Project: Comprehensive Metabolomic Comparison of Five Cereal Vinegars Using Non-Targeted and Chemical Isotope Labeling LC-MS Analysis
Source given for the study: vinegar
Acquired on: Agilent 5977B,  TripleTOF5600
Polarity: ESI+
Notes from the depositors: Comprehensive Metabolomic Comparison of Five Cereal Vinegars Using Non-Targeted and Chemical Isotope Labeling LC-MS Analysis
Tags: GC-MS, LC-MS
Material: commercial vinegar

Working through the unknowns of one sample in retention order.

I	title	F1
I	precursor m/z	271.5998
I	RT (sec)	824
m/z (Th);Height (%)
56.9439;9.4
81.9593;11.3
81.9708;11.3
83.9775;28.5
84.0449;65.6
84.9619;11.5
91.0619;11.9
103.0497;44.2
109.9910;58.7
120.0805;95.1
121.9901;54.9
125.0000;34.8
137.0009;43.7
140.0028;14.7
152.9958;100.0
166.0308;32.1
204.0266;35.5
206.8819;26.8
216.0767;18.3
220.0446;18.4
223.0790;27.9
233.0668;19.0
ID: No confident match or formula.

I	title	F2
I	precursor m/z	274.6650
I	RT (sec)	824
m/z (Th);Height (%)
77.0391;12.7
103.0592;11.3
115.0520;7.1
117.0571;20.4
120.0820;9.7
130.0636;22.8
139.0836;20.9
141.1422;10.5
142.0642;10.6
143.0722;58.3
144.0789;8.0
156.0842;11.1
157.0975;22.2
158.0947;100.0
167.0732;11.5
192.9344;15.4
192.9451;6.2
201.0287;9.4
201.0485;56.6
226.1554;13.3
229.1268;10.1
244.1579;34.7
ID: Unassigned.

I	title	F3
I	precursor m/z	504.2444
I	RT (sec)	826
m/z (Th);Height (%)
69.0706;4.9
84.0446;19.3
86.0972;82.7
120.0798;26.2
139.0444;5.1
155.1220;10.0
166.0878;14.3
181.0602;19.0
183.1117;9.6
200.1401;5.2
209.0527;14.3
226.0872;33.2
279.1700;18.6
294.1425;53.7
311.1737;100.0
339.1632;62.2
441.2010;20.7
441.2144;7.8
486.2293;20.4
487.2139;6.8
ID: C24H34N5O7+; most likely C24H33N5O7 as [M+H]+. No structure assigned.

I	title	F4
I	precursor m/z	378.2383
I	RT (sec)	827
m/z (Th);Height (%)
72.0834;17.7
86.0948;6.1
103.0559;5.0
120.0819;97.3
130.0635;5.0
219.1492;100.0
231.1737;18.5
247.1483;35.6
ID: [M+H]+ of C20H31N3O4; a weak lead is Phe-Leu-Val, CC(C)CC(NC(=O)C(N)Cc1ccccc1)C(=O)NC(C(=O)O)C(C)C or something close to it. Likely class: Polypeptides.

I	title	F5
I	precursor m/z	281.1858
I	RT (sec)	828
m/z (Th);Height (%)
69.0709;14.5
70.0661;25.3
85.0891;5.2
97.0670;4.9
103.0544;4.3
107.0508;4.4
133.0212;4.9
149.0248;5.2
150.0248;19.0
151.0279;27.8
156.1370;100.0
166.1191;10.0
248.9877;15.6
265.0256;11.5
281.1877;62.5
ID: Tentative composition C15H25N2O3+.

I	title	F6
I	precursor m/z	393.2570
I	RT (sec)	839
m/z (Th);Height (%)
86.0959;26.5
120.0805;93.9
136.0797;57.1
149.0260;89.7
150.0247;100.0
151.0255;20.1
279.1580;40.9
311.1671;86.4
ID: Fragments with one fitting formula: 120.0805 C8H10N+, 86.0959 C5H12N+. Ranked ion formulas (unconfirmed): C22H37N2O2S+, score 0.12.

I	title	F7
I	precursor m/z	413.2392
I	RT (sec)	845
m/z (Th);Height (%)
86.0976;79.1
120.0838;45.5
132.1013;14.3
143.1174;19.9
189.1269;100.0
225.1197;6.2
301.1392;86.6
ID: Fragments with one fitting formula: 86.0976 C5H12N+. Ranked ion formulas (unconfirmed): C19H33N4O6+, score 0.13.

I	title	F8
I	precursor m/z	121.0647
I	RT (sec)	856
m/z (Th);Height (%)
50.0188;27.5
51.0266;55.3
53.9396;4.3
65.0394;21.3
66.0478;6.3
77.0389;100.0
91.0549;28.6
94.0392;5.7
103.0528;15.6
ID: Mass differences fit CH2O to 91.0549. Fragments with one fitting formula: 91.0549 C7H7+, 77.0389 C6H5+, 65.0394 C5H5+.

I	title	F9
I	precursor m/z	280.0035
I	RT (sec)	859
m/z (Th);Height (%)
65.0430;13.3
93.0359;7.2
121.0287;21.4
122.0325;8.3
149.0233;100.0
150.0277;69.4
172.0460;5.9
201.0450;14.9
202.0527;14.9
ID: Ranked ion formulas (unconfirmed): C9H11ClNO5S+, score 0.11.

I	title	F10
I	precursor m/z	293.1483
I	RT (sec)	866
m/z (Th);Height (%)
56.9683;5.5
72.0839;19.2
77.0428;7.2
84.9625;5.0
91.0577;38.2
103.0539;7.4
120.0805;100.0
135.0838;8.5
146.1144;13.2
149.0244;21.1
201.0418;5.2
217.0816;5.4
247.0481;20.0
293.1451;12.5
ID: C13H22N2NaO4+; most likely C13H22N2O4 as [M+Na]+. No structure assigned. This ion alone may not settle the call.

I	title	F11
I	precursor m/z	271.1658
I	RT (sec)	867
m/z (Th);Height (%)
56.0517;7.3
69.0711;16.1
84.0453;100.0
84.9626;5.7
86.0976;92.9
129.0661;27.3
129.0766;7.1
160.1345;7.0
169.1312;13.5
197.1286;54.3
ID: C13H23N2O4+; most likely C13H22N2O4 as [M+H]+. No structure assigned.
Structure candidates for C13H22N2O4 [M+H]+, most likely first: CCOC(=O)C(NC(=O)C1CCC(=O)N1)C(C)CC (in silico) 0.21; none of these 0.79

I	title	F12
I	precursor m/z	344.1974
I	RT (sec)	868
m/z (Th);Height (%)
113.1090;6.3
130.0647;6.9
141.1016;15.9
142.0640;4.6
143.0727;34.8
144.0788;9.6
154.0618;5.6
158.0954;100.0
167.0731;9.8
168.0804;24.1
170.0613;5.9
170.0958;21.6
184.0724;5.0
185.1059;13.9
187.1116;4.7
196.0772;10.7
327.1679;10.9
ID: C19H26N3O3+; most likely C19H25N3O3 as [M+H]+. No structure assigned.
Structure candidates for C19H25N3O3 [M+H]+, most likely first: CC(C)CC(NC(=O)C1Cc2c([nH]c3ccccc23)C(C)N1)C(=O)O (in silico) 0.08; CCC(C)C(NC(=O)C1Cc2c([nH]c3ccccc23)C(C)N1)C(=O)O (in silico) 0.05; none of these 0.87

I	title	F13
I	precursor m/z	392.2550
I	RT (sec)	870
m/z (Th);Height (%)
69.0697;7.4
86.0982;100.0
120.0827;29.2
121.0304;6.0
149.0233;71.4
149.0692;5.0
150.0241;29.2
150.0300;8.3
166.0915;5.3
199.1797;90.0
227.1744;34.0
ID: Composition C21H34N3O4+; not identified further. Likely class: Polypeptides.

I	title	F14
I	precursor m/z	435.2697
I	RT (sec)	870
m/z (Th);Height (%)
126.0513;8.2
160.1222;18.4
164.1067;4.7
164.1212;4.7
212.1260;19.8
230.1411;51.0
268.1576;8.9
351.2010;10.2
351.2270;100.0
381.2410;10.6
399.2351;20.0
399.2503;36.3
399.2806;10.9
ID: Mass differences fit 2 H2O to 399.2503, 3 H2O to 381.2410.

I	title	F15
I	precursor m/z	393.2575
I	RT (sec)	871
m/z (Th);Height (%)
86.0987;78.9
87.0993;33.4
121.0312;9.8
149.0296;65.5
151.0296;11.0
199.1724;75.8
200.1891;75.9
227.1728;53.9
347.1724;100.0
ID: Tentative composition C21H34N3O4+. What was isolated is the M+1 isotope of that ion.

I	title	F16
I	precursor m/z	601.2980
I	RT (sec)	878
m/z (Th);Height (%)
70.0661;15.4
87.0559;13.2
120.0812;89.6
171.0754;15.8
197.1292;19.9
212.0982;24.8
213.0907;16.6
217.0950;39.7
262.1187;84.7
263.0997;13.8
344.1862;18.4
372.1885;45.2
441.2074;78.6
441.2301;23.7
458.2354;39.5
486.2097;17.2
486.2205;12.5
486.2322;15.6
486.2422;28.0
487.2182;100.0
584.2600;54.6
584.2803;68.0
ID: Fragments with one fitting formula: 120.0812 C8H10N+, 87.0559 C3H7N2O+, 70.0661 C4H8N+.

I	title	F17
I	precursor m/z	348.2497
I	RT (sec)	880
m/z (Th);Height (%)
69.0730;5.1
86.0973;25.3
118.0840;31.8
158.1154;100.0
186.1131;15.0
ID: C16H34N3O5+; most likely C16H30N2O5 as [M+NH4]+. No structure assigned. Much of the strong signal is not assigned to this ion.

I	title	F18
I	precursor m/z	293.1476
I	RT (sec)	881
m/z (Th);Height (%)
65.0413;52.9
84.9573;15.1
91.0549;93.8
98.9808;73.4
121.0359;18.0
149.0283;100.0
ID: Tentative composition C13H22N2NaO4+. This ion alone may not settle the call.

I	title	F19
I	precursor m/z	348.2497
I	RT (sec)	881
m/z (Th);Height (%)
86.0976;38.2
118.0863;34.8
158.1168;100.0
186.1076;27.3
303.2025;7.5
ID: C16H34N3O5+; most likely C16H30N2O5 as [M+NH4]+. No structure assigned.

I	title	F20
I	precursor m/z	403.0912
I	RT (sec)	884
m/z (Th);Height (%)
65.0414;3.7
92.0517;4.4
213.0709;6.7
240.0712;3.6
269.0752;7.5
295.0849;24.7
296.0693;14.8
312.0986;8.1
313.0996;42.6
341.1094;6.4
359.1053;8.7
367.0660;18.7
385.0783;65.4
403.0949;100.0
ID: Unknown.

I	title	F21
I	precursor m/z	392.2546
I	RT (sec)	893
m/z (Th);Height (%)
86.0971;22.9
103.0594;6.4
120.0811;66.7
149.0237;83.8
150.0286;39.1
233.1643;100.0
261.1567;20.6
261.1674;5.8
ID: C21H34N3O4+; most likely C21H33N3O4 as [M+H]+. No structure assigned. A better scan would help confirm this.
Structure candidates for C21H33N3O4 [M+H]+, most likely first: Leu-Phe-Leu, CC(C)CC(N)C(=O)NC(Cc1ccccc1)C(=O)NC(CC(C)C)C(=O)O 0.12; Ile-Phe-Leu, CCC(C)C(N)C(=O)NC(Cc1ccccc1)C(=O)NC(CC(C)C)C(=O)O 0.08; Phe-Leu-Leu, CC(C)CC(NC(=O)C(CC(C)C)NC(=O)C(N)Cc1ccccc1)C(=O)O 0.07; Leu-Phe-Ile, CCC(C)C(NC(=O)C(Cc1ccccc1)NC(=O)C(N)CC(C)C)C(=O)O 0.05; Ile-Phe-Ile, CCC(C)C(N)C(=O)NC(Cc1ccccc1)C(=O)NC(C(=O)O)C(C)CC 0.04; none of these 0.64

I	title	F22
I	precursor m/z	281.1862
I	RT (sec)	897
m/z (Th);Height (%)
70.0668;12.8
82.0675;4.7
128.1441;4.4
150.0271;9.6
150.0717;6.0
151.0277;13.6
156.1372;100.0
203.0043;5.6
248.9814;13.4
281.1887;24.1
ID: Tentative composition C15H25N2O3+. A better scan would help confirm this.
